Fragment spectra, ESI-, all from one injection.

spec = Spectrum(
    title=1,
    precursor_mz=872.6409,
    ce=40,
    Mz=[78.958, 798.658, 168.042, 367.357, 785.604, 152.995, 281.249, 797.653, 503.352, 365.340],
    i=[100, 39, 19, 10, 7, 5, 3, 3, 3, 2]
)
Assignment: The ion is C48H91NO10P-. The spectrum may be mixed. Observed at 7.2 min.

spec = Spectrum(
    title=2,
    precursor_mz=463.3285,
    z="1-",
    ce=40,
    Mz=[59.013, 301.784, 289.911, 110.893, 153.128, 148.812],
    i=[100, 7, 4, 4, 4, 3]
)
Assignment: Best ion formula, uncertain: C24H47O8-. Observed at 7.2 min.

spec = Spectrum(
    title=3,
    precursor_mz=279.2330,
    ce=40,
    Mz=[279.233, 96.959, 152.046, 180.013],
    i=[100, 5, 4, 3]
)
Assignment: Best ion formula, uncertain: C18H31O2-. This scan alone may not settle the call. Observed at 7.2 min.

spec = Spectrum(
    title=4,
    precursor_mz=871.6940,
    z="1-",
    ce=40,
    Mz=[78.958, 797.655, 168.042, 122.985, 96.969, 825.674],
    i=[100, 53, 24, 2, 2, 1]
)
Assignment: Likely formula C47H93N2O6P ([M+CH3COO]-, ion C49H96N2O8P-). Observed at 7.2 min.

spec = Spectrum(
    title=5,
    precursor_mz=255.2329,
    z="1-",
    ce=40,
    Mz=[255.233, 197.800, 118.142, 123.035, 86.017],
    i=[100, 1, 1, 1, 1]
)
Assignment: Best ion formula, uncertain: C16H31O2-. This scan alone may not settle the call. Observed at 7.2 min.

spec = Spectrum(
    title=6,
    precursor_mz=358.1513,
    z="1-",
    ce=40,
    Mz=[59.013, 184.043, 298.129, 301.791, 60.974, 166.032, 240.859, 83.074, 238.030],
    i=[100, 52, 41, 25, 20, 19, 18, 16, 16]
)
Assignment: Likely metal adduct ion. Observed at 7.2 min.

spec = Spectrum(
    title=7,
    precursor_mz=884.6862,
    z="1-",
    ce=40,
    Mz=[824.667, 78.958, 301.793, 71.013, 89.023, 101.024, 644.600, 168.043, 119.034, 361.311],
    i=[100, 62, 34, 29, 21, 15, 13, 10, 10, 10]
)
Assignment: The ion is C50H94NO11-. Observed at 7.2 min.

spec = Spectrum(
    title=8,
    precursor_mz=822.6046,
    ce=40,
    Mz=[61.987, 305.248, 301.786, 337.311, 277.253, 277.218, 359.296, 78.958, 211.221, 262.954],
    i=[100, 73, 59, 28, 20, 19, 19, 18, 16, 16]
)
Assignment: The ion is C47H85NO8P-. This scan alone may not settle the call. Observed at 7.2 min.

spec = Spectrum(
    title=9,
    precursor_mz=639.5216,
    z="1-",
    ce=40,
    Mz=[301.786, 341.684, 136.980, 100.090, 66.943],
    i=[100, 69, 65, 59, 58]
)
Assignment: Likely inorganic or metal-containing ion. Observed at 7.2 min.

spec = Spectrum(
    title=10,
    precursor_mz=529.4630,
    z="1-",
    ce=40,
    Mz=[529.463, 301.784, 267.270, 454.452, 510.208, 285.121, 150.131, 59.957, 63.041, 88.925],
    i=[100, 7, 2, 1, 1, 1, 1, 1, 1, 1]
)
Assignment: Best ion formula, uncertain: C35H61O3-. This scan alone may not settle the call. Observed at 7.2 min.

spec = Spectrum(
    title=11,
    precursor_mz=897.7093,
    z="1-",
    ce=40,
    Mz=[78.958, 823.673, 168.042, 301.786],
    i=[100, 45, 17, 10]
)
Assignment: Best ion formula, uncertain: C51H98N2O8P-. Observed at 7.2 min.

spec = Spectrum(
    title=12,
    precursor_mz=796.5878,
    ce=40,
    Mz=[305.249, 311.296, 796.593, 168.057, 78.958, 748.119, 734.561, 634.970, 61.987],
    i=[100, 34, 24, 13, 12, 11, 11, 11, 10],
    ion=["C20H33O2-", "C20H39O2-", "C45H83NO8P- (precursor)", "C12H8O-•", "O3P-", "", "C44H79O6P-•", "", ""]
)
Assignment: Best ion formula, uncertain: C45H83NO8P-. Likely class: Glycerophospholipids. Observed at 7.2 min.

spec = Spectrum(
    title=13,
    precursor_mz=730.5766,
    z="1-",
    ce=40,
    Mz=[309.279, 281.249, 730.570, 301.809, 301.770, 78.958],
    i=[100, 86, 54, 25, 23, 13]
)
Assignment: Ranked ion formulas (unconfirmed): C41H81NO7P-, score 0.84. Under C41H81NO7P-: fragments: 309.279 C20H37O2-, 281.249 C18H33O2-, 78.958 O3P-. Observed at 7.2 min.

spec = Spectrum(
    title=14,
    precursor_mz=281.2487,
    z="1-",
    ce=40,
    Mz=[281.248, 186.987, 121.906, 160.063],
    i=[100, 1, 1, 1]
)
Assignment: Best ion formula, uncertain: C18H33O2-. This scan alone may not settle the call. Observed at 7.2 min.

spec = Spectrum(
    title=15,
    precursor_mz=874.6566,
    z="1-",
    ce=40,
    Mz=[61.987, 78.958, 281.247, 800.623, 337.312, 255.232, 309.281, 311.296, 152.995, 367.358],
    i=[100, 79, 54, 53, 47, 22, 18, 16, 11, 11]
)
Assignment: The ion is C48H93NO10P-. Observed at 7.3 min.

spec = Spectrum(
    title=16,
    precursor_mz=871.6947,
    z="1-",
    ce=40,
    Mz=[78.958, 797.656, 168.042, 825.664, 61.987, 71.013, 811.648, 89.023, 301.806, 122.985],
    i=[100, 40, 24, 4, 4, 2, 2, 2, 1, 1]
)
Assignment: Likely formula C47H93N2O6P ([M+CH3COO]-, ion C49H96N2O8P-). Observed at 7.3 min.

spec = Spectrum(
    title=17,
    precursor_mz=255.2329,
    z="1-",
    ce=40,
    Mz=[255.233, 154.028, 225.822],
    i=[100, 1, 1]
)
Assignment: Best ion formula, uncertain: C16H31O2-. This scan alone may not settle the call. Observed at 7.3 min.

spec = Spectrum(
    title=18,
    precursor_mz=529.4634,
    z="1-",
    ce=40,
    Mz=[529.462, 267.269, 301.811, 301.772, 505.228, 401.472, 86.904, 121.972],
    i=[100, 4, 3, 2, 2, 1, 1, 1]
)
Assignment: Likely formula C35H62O3 ([M-H]-, ion C35H61O3-). Observed at 7.3 min.

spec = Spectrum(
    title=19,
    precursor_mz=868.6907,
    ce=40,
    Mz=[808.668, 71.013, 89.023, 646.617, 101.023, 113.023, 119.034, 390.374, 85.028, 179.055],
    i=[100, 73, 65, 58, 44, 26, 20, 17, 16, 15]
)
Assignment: Likely formula C48H91NO8 ([M+CH3COO]-, ion C50H94NO10-). Observed at 7.3 min.

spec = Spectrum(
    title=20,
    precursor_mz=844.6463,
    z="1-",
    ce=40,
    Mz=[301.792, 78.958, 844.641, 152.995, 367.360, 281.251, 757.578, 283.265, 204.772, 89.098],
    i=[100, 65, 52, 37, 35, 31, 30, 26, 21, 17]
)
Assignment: Best ion formula, uncertain: C48H91ClNO8-. Another ion of the same compound would help confirm this. Observed at 7.3 min.

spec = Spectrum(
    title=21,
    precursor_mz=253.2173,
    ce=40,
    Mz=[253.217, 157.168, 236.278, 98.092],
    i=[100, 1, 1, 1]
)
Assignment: Best ion formula, uncertain: C16H29O2-. This scan alone may not settle the call. Observed at 7.3 min.

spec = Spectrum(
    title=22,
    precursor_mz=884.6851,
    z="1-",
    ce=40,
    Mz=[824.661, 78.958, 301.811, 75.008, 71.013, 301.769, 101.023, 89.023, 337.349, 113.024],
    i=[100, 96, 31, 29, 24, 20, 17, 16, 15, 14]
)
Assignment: Best ion formula, uncertain: C50H94NO11-. This scan alone may not settle the call. Observed at 7.4 min.

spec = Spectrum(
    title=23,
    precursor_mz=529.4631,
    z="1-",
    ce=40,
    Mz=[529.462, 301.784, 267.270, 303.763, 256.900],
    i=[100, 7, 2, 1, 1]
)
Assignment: Best ion formula, uncertain: C35H61O3-. This scan alone may not settle the call. Observed at 7.4 min.

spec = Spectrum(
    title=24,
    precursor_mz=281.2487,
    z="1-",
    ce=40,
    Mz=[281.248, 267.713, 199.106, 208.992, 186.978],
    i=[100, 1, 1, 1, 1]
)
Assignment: Best ion formula, uncertain: C18H33O2-. This scan alone may not settle the call. Observed at 7.4 min.

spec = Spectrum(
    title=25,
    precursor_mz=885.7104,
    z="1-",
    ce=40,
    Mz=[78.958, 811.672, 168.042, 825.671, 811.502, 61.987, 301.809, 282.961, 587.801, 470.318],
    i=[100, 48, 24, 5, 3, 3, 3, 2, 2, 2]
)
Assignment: The ion is C50H98N2O8P-. Observed at 7.4 min.

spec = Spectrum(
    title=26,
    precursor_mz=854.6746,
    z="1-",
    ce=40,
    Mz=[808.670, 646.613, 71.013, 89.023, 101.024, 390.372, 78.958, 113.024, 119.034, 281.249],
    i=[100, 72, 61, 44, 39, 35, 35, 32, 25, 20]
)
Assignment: The ion is C49H92NO10-. Observed at 7.4 min.

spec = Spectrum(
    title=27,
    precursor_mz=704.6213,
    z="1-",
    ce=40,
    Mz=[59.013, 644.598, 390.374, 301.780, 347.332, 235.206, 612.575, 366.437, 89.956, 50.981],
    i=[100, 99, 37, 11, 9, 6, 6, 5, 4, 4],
    ion=["", "C42H78NO3- loss of C2H4O2", "C26H48NO-", "", "C24H43O-", "C16H27O-", "", "", "", ""]
)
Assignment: The ion is C44H82NO5-. Likely class: Sphingolipids. Observed at 7.4 min.

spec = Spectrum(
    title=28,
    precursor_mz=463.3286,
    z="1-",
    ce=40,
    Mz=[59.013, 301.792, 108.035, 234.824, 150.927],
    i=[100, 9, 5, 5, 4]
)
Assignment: Best ion formula, uncertain: C24H47O8-. Observed at 7.4 min.

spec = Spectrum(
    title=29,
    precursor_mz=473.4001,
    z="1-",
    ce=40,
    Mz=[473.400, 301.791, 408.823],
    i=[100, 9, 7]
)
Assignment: Best ion formula, uncertain: C31H53O3-. This scan alone may not settle the call. Observed at 7.4 min.

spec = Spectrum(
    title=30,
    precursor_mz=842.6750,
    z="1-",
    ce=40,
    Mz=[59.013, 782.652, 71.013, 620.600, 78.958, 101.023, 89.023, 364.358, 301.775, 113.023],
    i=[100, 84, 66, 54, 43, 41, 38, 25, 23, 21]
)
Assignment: The ion is C48H92NO10-. Observed at 7.4 min.

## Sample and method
Source: Homo sapiens; Rickettsia parkeri
Mass spectrometer: Thermo Q Exactive HF hybrid Orbitrap
Sample: material: A549 cells; strain: A549; treatment: Rickettsia parkeri infection; time: 4 days
Dataset: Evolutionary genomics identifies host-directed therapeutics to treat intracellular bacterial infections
